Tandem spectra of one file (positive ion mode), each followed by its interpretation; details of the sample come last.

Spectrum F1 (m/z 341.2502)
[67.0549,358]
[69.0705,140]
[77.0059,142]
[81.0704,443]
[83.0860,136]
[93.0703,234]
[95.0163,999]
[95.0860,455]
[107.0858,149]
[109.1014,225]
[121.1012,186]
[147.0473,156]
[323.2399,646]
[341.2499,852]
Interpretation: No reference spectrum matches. No confident formula. Precursor loses H2O to 323.2399. Fragments with one fitting formula: 121.1012 C9H13+, 109.1014 C8H13+, 107.0858 C8H11+, 95.0860 C7H11+, 93.0703 C7H9+, 83.0860 C6H11+, 81.0704 C6H9+, 69.0705 C5H9+, 67.0549 C5H7+. Eluted at 2.4 min.

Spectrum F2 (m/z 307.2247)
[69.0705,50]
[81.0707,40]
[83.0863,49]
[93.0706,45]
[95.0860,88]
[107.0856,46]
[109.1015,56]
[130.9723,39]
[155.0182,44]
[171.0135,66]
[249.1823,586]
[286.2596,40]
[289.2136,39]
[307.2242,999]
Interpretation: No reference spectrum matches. No confident formula. Fragments with one fitting formula: 109.1015 C8H13+, 107.0856 C8H11+, 95.0860 C7H11+, 93.0706 C7H9+, 69.0705 C5H9+. Eluted at 2.5 min.

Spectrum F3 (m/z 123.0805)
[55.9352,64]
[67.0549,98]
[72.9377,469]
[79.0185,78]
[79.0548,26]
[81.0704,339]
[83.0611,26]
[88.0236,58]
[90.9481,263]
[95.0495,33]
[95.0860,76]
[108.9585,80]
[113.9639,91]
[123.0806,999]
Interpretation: C8H11O+; most likely C8H10O as [M+H]+. No structure assigned. Eluted at 2.4 min.

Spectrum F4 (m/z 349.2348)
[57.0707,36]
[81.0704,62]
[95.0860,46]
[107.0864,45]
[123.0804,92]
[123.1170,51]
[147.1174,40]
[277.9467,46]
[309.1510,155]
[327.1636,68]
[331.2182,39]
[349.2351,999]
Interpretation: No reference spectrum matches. No confident formula. Fragments with one fitting formula: 147.1174 C11H15+, 123.1170 C9H15+, 123.0804 C8H11O+, 95.0860 C7H11+, 81.0704 C6H9+. Eluted at 2.5 min.

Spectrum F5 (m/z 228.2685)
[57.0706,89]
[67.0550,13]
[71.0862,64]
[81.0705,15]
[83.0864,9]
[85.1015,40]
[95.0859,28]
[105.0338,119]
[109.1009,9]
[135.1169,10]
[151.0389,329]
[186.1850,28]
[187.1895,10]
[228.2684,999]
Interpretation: Ion formula C15H34N+; adduct and structure open. Eluted at 2.5 min.

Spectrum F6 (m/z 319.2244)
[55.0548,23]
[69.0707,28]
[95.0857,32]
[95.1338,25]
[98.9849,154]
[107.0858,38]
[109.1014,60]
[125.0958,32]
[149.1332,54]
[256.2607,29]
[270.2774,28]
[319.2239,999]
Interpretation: Best ion formula, uncertain: C18H32NaO3+. This ion alone may not settle the call. Estimated probability 0.69. Eluted at 2.5 min.
Assigned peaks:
m/z 319.2239 precursor
m/z 149.1332 C11H17+
m/z 125.0958 C8H13O+
m/z 109.1014 C8H13+
m/z 107.0858 C8H11+
m/z 95.0857 C7H11+
m/z 69.0707 C5H9+
m/z 55.0548 C4H7+

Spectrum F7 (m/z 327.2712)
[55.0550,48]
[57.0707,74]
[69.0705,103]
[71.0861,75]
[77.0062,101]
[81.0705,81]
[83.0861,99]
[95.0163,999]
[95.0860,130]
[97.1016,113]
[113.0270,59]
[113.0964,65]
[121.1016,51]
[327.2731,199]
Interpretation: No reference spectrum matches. No confident formula. Fragments with one fitting formula: 121.1016 C9H13+, 113.0964 C7H13O+, 97.1016 C7H13+, 95.0860 C7H11+, 83.0861 C6H11+, 81.0705 C6H9+, 71.0861 C5H11+, 69.0705 C5H9+. Eluted at 2.5 min.

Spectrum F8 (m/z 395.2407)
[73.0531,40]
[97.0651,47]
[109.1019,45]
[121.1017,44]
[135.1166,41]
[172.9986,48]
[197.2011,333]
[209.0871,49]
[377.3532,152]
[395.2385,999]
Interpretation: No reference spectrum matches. No confident formula. Fragments with one fitting formula: 121.1017 C9H13+, 109.1019 C8H13+, 97.0651 C6H9O+. Eluted at 2.5 min.

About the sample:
Source given for the study: Rattus norvegicus
Instrument: Q Exactive
Method: wash method
Data set: ONR Primary - Stool and Plasma
Keywords: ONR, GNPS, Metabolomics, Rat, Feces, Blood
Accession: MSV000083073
